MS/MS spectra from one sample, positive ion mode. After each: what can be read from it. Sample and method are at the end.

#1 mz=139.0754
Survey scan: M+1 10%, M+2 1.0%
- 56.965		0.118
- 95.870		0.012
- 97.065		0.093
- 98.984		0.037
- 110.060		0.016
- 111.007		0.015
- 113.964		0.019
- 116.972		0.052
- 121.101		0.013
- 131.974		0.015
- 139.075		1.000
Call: Tentative composition C8H11O2+. Retention 16.5 min. Energy setting: 25.

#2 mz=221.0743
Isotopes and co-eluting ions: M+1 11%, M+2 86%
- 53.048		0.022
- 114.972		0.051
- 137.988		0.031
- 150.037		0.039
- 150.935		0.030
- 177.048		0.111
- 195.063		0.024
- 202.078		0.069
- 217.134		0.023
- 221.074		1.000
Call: Tentative composition C11H13N2OS+. This spectrum alone may not be enough to confirm it. Retention 16.5 min. Energy setting: 25.

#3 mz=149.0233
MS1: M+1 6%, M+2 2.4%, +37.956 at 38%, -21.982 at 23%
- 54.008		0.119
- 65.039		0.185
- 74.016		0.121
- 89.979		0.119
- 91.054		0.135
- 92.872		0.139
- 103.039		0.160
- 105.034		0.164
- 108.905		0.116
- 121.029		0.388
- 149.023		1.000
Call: Tentative composition C8H5O3+. Retention 16.6 min. Energy setting: 25.

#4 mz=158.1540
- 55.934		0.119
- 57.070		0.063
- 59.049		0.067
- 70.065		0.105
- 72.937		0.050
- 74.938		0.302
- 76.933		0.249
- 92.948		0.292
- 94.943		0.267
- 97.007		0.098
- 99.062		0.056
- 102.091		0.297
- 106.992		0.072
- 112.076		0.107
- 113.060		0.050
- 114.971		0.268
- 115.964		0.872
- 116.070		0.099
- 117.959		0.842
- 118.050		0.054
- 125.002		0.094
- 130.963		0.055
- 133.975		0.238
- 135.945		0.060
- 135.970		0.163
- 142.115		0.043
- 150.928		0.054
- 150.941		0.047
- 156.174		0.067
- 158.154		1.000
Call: Tentative composition C9H20NO+. This spectrum alone may not be enough to confirm it. Much of the strong signal is not assigned to this ion. The spectrum may be mixed. Retention 16.8 min. Energy setting: 25.

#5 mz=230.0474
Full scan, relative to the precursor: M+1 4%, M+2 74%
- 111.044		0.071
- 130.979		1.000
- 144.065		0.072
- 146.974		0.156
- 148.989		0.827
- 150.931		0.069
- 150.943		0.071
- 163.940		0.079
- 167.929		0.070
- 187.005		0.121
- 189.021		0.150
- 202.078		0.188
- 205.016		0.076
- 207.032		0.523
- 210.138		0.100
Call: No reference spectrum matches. No confident formula. By mass alone: 144.065 C6H10NO3+, 111.044 C6H7O2+. Retention 16.8 min. Energy setting: 25.

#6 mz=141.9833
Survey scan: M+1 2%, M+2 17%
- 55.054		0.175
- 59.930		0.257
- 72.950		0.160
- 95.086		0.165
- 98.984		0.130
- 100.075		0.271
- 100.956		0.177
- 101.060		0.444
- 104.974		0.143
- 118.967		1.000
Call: Reads as inorganic or metal-containing ion. This scan alone may not settle the call. Retention 17.0 min. Energy setting: 25.

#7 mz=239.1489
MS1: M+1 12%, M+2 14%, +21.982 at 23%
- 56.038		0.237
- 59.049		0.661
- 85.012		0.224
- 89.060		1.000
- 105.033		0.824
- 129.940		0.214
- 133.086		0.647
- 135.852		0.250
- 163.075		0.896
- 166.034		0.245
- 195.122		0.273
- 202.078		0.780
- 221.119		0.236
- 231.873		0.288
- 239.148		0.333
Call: Tentatively pentaethylene glycol, OCCOCCOCCOCCOCCO (C10H22O6, [M+H]+). Retention 17.3 min. Energy setting: 25.
Assigned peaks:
- m/z 59.049 C3H7O+
- m/z 89.060 C4H9O2+
- m/z 105.033 C7H5O+
- m/z 133.086 C6H13O3+
- m/z 195.122 C8H19O5+
- m/z 239.148 C10H23O6+ precursor
Candidates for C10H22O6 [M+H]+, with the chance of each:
- 50% pentaethylene glycol, OCCOCCOCCOCCOCCO
- 50% not listed

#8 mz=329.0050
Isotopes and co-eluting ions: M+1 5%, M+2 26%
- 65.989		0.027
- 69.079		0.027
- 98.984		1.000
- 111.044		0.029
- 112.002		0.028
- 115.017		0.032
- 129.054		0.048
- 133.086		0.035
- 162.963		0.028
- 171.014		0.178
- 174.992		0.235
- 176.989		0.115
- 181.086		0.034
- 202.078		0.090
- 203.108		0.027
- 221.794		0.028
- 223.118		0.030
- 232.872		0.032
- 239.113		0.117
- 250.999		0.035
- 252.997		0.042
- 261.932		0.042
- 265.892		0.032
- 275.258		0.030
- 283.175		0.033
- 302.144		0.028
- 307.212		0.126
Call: The ion is C9H19Cl3O4P+. Likely class: Organic phosphoric acids and derivatives. The selected precursor is its M+2 isotope peak. Retention 17.4 min. Energy setting: 25.

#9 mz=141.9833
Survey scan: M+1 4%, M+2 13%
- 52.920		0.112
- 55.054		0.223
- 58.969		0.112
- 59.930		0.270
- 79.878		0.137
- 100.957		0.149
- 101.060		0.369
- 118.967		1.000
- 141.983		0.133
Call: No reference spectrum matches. No confident formula. Retention 17.5 min. Energy setting: 25.

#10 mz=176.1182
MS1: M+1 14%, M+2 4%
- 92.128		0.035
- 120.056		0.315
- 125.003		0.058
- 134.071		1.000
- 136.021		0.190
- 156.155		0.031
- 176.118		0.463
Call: Tentative composition C10H14N3+. Retention 17.5 min. Energy setting: 25.
Assigned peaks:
- m/z 120.056 C6H6N3+
- m/z 134.071 C7H8N3+
- m/z 176.118 C10H14N3+ precursor

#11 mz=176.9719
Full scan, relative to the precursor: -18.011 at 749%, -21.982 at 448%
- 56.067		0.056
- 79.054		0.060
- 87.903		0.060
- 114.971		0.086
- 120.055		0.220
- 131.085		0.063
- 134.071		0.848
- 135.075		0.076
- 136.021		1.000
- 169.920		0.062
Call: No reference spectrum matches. No confident formula. Retention 17.6 min. Energy setting: 25.

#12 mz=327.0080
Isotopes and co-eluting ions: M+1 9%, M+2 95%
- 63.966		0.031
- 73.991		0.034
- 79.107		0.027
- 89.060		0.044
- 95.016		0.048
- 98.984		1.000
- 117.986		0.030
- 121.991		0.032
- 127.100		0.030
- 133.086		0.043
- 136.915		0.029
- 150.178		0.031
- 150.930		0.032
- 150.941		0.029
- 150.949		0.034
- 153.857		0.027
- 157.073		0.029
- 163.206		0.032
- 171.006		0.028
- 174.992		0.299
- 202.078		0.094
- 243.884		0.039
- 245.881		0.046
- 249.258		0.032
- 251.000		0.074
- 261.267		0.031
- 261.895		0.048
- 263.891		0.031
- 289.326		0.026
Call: Tentative composition C9H19Cl3O4P+. This spectrum alone may not be enough to confirm it. Retention 17.7 min. Energy setting: 25.

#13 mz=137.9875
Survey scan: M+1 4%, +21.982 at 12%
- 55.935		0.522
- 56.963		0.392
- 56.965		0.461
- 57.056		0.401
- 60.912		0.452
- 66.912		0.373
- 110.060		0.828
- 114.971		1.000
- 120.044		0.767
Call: Reads as inorganic or metal-containing ion. Retention 17.8 min. Energy setting: 25.

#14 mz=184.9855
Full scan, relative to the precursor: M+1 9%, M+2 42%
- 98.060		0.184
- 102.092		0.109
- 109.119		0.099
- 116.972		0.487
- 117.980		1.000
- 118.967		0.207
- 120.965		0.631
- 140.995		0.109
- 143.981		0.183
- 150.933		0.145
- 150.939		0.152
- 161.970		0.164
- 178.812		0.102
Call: Reads as inorganic or metal-containing ion. Retention 17.8 min. Energy setting: 25.

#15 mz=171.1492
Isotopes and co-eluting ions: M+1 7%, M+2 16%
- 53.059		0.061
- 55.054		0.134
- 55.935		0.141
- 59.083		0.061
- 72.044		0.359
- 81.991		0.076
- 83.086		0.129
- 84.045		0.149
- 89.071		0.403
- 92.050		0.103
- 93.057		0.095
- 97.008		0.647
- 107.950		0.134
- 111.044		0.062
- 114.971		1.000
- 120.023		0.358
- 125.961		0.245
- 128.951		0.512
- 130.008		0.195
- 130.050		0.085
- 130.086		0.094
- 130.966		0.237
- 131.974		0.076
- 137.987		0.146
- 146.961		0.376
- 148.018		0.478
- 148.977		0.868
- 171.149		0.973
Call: Tentative composition C9H19N2O+. Much of the strong signal is not assigned to this ion. Retention 17.9 min. Energy setting: 25.

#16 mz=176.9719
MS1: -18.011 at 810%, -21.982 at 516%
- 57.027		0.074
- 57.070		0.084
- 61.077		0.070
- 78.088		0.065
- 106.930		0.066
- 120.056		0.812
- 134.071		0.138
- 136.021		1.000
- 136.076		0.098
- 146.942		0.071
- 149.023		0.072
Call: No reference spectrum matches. No confident formula. Retention 18.1 min. Energy setting: 25.

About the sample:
Organism or sample type: Homo sapiens
Mass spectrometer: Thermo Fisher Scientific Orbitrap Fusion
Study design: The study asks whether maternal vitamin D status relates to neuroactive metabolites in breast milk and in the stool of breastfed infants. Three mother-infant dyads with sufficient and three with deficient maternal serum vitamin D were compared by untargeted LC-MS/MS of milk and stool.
Extract: methanol
Material: breast milk
Clinical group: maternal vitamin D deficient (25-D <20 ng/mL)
This injection: vitamin d status: Low; chromatography: Reversed phase; Phenomenex Luna C18 (100 mm x 1 mm, 3-micron, 100 angstrom Pore)
Study: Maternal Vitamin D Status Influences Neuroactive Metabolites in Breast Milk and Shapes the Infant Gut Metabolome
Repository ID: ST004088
